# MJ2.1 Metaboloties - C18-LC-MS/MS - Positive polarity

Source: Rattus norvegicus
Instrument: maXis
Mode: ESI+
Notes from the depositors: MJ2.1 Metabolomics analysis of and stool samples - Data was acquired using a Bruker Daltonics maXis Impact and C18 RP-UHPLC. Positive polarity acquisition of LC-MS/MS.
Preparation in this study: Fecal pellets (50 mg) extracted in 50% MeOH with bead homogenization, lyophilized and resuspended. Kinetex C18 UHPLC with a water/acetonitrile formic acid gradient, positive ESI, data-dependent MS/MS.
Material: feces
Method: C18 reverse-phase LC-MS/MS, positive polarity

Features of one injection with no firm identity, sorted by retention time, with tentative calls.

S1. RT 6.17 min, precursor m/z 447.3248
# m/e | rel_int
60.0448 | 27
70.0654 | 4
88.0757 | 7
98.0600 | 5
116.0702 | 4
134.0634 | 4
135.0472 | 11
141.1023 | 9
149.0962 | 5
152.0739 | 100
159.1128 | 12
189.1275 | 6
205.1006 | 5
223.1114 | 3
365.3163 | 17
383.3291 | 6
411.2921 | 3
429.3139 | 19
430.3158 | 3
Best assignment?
Best ion formula, uncertain: C29H44NaO2+. This ion alone may not settle the call. Much of the strong signal is not assigned to this ion.

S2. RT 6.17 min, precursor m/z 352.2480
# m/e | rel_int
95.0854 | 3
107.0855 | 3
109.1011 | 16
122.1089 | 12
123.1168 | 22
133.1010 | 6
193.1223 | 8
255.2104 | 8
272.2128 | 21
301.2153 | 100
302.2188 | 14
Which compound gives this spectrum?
Best ion formula, uncertain: C20H34NO4+.

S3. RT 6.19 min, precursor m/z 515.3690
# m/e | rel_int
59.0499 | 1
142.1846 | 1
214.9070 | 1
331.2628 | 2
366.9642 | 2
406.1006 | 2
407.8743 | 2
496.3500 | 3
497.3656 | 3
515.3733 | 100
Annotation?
Best ion formula, uncertain: C30H52NaO5+. This scan alone may not settle the call.

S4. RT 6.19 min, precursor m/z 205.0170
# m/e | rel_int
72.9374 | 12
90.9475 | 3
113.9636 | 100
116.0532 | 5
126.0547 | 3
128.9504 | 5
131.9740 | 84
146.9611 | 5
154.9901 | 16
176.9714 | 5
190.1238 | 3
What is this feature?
Likely inorganic or metal-containing ion. Confidence 0.80.

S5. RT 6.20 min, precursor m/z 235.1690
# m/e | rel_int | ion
57.0703 | 17 | C4H9+ (piece *C(C)(C)C)
123.0442 | 1 | C7H7O2+ (C8H16 lost)
179.1066 | 24 | C11H15O2+ (piece *c1cc(C=O)cc(C(C)(C)C)c1O)
235.1693 | 100 | C15H23O2+ (precursor)
Which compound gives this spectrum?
[M+H]+ of C15H22O2, probably 3,5-Ditert-butyl-4-hydroxybenzaldehyde, CC(C)(C)c1cc(C=O)cc(C(C)(C)C)c1O. Confidence 0.79.
Chance of each structure for C15H22O2 [M+H]+: 3,5-Ditert-butyl-4-hydroxybenzaldehyde, CC(C)(C)c1cc(C=O)cc(C(C)(C)C)c1O: 79% | 3,5-Di-tert-butylsalicylaldehyde, CC(C)(C)c1cc(C=O)c(O)c(C(C)(C)C)c1: 6% | not listed: 15%

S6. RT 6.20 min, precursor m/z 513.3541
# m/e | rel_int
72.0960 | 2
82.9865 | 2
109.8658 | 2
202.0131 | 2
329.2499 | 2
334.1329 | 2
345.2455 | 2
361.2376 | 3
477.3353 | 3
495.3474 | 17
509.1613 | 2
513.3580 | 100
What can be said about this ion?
Best ion formula, uncertain: C30H50NaO5+.

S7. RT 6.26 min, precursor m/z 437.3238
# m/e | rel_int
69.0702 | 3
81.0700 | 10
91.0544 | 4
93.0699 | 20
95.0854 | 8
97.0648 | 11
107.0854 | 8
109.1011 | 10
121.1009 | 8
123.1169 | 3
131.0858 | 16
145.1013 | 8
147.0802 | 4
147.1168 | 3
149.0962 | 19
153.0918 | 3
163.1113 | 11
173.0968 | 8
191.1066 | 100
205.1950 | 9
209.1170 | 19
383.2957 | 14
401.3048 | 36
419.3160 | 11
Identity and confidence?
Formula candidates: C26H45O5+ (100% of fragment height). Assuming C26H45O5+: peaks explained: 419.3160 C26H43O4+, 401.3048 C26H41O3+, 383.2957 C26H39O2+, 209.1170 C12H17O3+, 205.1950 C15H25+, 191.1066 C12H15O2+, 173.0968 C12H13O+, 163.1113 C11H15O+, 149.0962 C10H13O+, 145.1013 C11H13+, 131.0858 C10H11+, 121.1009 C9H13+, 109.1011 C8H13+, 107.0854 C8H11+, 97.0648 C6H9O+, 95.0854 C7H11+, 93.0699 C7H9+, 81.0700 C6H9+. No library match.

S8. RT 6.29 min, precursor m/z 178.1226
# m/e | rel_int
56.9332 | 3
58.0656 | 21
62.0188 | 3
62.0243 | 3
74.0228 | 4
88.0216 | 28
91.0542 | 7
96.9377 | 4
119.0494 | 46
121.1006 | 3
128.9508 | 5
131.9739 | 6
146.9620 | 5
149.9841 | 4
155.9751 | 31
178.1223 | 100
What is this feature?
The ion is C11H16NO+.

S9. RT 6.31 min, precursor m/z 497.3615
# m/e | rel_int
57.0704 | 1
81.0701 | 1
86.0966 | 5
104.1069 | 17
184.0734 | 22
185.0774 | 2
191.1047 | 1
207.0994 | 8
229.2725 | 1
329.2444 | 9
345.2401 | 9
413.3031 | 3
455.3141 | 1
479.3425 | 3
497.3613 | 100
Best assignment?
By mass alone: 104.1069 C5H14NO+, 86.0966 C5H12N+, 81.0701 C6H9+. No formula scored well. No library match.

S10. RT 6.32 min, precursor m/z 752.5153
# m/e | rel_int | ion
57.0703 | 41 | C4H9+ (piece *C(C)(C)C)
87.0442 | 24 | C4H7O2+
89.0597 | 100 | C4H9O2+ (piece *CCOCCO)
121.0647 | 13 | C8H9O+
131.0705 | 9 | C6H11O3+
133.0859 | 68 | C6H13O3+ (piece *CCOCCOCCO)
147.0805 | 9 | C10H11O+
149.0969 | 4 | 
165.0912 | 4 | C10H13O2+
175.0964 | 3 | 
177.1124 | 19 | C8H17O4+ (piece *CCOCCOCCOCCO)
233.1898 | 24 | C16H25O+ (piece *CCOc1ccc(C(C)(C)CC(C)(C)C)cc1)
259.2055 | 4 | C18H27O+
277.2157 | 33 | C18H29O2+ (piece *CCOCCOc1ccc(C(C)(C)CC(C)(C)C)cc1)
321.2422 | 7 | C20H33O3+ (piece *CCOCCOCCOc1ccc(C(C)(C)CC(C)(C)C)cc1)
752.5140 | 4 | C38H74NO13+ (precursor)
What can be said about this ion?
[M+NH4]+ of C38H70O13, probably CC(C)(C)CC(C)(C)c1ccc(OCCOCCOCCOCCOCCOCCOCCOCCOCCOCCOCCOCCO)cc1. Class: Benzene and substituted derivatives. Confidence 0.75.
Chance of each structure for C38H70O13 [M+NH4]+: CC(C)(C)CC(C)(C)c1ccc(OCCOCCOCCOCCOCCOCCOCCOCCOCCOCCOCCOCCO)cc1: 75% | CCCCCCCCc1ccc(OCCOCCOCCOCCOCCOCCOCCOCCOCCOCCOCCOCCO)cc1: 4% | not listed: 21%

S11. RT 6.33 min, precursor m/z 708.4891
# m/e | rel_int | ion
57.0704 | 49 | C4H9+ (piece *C(C)(C)C)
87.0442 | 22 | C4H7O2+
89.0598 | 100 | C4H9O2+ (piece *CCOCCO)
107.0706 | 3 | 
121.0647 | 17 | C8H9O+
131.0703 | 7 | C6H11O3+
133.0860 | 71 | C6H13O3+ (piece *CCOCCOCCO)
147.0806 | 12 | C10H11O+
165.0910 | 10 | C10H13O2+
175.0960 | 3 | 
177.1129 | 19 | C8H17O4+ (piece *CCOCCOCCOCCO)
177.1278 | 3 | 
191.1075 | 4 | 
209.1182 | 4 | C12H17O3+
233.1897 | 24 | C16H25O+ (piece *CCOc1ccc(C(C)(C)CC(C)(C)C)cc1)
277.2156 | 36 | C18H29O2+ (piece *CCOCCOc1ccc(C(C)(C)CC(C)(C)C)cc1)
278.2187 | 4 | 
283.1744 | 4 | 
321.2432 | 10 | C20H33O3+ (piece *CCOCCOCCOc1ccc(C(C)(C)CC(C)(C)C)cc1)
691.4615 | 3 | 
708.4886 | 4 | C36H70NO12+ (precursor)
Which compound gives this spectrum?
[M+NH4]+ of C36H66O12, probably Octoxynol-11, CC(C)(C)CC(C)(C)c1ccc(OCCOCCOCCOCCOCCOCCOCCOCCOCCOCCOCCO)cc1. Class: Benzene and substituted derivatives. Confidence 0.75.
Chance of each structure for C36H66O12 [M+NH4]+: Octoxynol-11, CC(C)(C)CC(C)(C)c1ccc(OCCOCCOCCOCCOCCOCCOCCOCCOCCOCCOCCO)cc1: 75% | CCCCCCCCc1ccc(OCCOCCOCCOCCOCCOCCOCCOCCOCCOCCOCCO)cc1: 3% | not listed: 22%

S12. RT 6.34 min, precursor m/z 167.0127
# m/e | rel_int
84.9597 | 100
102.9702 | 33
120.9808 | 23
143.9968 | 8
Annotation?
Likely inorganic or metal-containing ion. Confidence 0.80.

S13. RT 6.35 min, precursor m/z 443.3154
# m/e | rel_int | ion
57.0704 | 55 | C4H9+
69.0702 | 31 | C5H9+
81.0700 | 34 | C6H9+
83.0857 | 10 | C6H11+
89.0598 | 84 | 
93.0698 | 27 | C7H9+
95.0857 | 40 | C7H11+
105.0695 | 10 | C8H9+
107.0856 | 23 | C8H11+
109.1012 | 28 | C8H13+
119.0853 | 6 | C9H11+
121.0647 | 76 | C8H9O+
121.1012 | 25 | C9H13+
123.1168 | 7 | C9H15+
131.0850 | 6 | C10H11+
133.0857 | 59 | 
145.1013 | 8 | C11H13+
149.0964 | 55 | C10H13O+
149.1330 | 6 | C11H17+
157.1018 | 6 | C12H13+
159.1174 | 10 | C12H15+
165.0912 | 77 | C10H13O2+
177.1125 | 9 | 
209.1166 | 11 | C12H17O3+
233.1901 | 21 | C16H25O+
255.2094 | 7 | 
273.1466 | 7 | 
277.2162 | 21 | C18H29O2+ (C10H14O2 lost)
315.1799 | 100 | 
331.1906 | 34 | C20H27O4+ (C8H16 lost)
359.0038 | 7 | 
383.2573 | 9 | C25H35O3+ (C3H8O lost)
425.2648 | 11 | 
425.3417 | 30 | 
427.3064 | 30 | 
443.3103 | 34 | 
Identity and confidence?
Best ion formula, uncertain: C28H43O4+. Confidence 0.60.

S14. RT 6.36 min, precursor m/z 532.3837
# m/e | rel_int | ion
57.0703 | 51 | C4H9+ (piece *C(C)(C)C)
87.0443 | 11 | C4H7O2+
89.0597 | 100 | 
121.0648 | 39 | C8H9O+
131.0701 | 4 | C6H11O3+
133.0859 | 69 | 
147.0803 | 15 | C10H11O+
149.0964 | 5 | C10H13O+
165.0911 | 28 | C10H13O2+
177.1123 | 24 | 
209.1175 | 12 | C12H17O3+
233.1900 | 32 | C16H25O+ (piece *CCOc1ccc(C(C)(C)CC(C)(C)C)cc1)
277.2158 | 35 | C18H29O2+ (piece *CCOCCOc1ccc(C(C)(C)CC(C)(C)C)cc1)
315.1814 | 4 | C16H27O6+
321.2428 | 10 | 
403.2325 | 32 | C20H35O8+ (piece *c1ccc(OCCOCCOCCOCCOCCOCCOCCO)cc1)
515.3581 | 29 | C28H51O8+ (NH3 lost)
516.3586 | 5 | 
Annotation?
[M+NH4]+ of C28H50O8, probably CC(C)(C)CC(C)(C)c1ccc(OCCOCCOCCOCCOCCOCCOCCO)cc1. Class: Benzene and substituted derivatives. Confidence 0.77.
Chance of each structure for C28H50O8 [M+NH4]+: CC(C)(C)CC(C)(C)c1ccc(OCCOCCOCCOCCOCCOCCOCCO)cc1: 77% | not listed: 23%

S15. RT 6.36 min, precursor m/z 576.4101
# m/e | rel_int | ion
57.0704 | 50 | C4H9+
87.0440 | 13 | C4H7O2+
89.0598 | 100 | C4H9O2+
121.0648 | 25 | C8H9O+
131.0700 | 5 | C6H11O3+
133.0859 | 77 | C6H13O3+
147.0804 | 12 | C10H11O+
165.0912 | 30 | C10H13O2+
177.1120 | 26 | C8H17O4+
209.1174 | 9 | C12H17O3+
221.1383 | 3 | 
233.1898 | 29 | C16H25O+
277.2156 | 43 | C18H29O2+
321.2425 | 10 | 
447.2586 | 17 | C22H39O9+ (C8H19N lost)
559.3826 | 21 | C30H55O9+ (NH3 lost)
576.4081 | 4 | C30H58NO9+ (precursor)
Best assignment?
Tentatively Anapoe-X-114, CC(C)(C)CC(C)(C)c1ccc(OCCOCCOCCOCCOCCOCCOCCOCCO)cc1 (C30H54O9, [M+NH4]+). Confidence 0.54.
Chance of each structure for C30H54O9 [M+NH4]+: Anapoe-X-114, CC(C)(C)CC(C)(C)c1ccc(OCCOCCOCCOCCOCCOCCOCCOCCO)cc1: 54% | CCCCCCCCc1ccc(OCCOCCOCCOCCOCCOCCOCCOCCO)cc1: 11% | not listed: 35%

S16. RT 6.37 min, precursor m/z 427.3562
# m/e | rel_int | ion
57.0703 | 6 | C4H9+
81.0700 | 6 | C6H9+
89.0597 | 5 | 
93.0701 | 6 | C7H9+
95.0854 | 5 | C7H11+
109.1012 | 6 | C8H13+
121.0648 | 7 | C8H9O+
121.1010 | 6 | C9H13+
133.0858 | 7 | 
137.1324 | 3 | 
149.0962 | 100 | C10H13O+
150.1000 | 3 | 
175.1118 | 3 | 
189.1274 | 23 | C13H17O+
203.1422 | 3 | 
301.2165 | 10 | C20H29O2+ (C9H18 lost)
Annotation?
C29H47O2+; most likely C29H46O2 as [M+H]+. No structure assigned. Class: Prenol lipids. Confidence 0.83.
Chance of each structure for C29H46O2 [M+H]+: CC(C)=CCCC(C)=CCCC(C)CCCC1(C)CCc2c(C)c(O)c(C)c(C)c2O1: 14% | CC(=CCCC1(C)CCc2c(C)cc(C)c(C)c2O1)CCC=C(C)CCCC(C)CO (in silico): 9% | not listed: 77%
